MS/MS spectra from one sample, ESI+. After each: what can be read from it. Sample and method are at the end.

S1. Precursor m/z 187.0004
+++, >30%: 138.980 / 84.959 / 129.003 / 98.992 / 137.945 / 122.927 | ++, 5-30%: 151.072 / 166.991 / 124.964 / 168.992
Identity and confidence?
Fragment formulas: 138.980 C2H4O5P+, 124.964 CH2O5P+. Ion formula probably C3H8O7P+. Some main peaks are unassigned, so the spectrum may be mixed. It comes off at 1085 s.

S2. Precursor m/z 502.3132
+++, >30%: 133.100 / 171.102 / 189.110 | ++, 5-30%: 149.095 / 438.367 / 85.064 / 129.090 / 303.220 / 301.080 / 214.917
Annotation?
Ion formula probably C29H44NO6+. This spectrum alone may not be enough to confirm it. It comes off at 1087 s.
Possible structures for C29H40O6 [M+NH4]+ (probability): CCCc1ccc(C2OC(C(O)CO)C3OC(c4ccc(CCC)cc4)OC(CCC)C3O2)cc1: 0.37; other: 0.63

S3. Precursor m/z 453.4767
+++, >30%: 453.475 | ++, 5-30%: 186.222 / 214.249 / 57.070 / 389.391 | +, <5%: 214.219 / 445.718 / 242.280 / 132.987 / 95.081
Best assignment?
Ion formula probably C29H61N2O+. A better scan would help confirm this. It comes off at 1088 s.

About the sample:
Organism or sample type: Mus musculus
MS platform: 6545 Q-TOF LC/MS
Preparation in this study: BALF extracted with chloroform-methanol-water (1:3:1); LC-MS/MS on Agilent 6545 Q-TOF, Poroshell 120 SB-C18 column (2.1x100 mm, 2.7 um), positive mode.
Treatment: LPS ARDS plus IL10 engineered EVs
Extract: chloroform-methanol-water (1:3:1)
Latitude and longitude as deposited: 40.00 N, 83.02 W
Material: bronchoalveolar lavage fluid
Health: ARDS model
Title: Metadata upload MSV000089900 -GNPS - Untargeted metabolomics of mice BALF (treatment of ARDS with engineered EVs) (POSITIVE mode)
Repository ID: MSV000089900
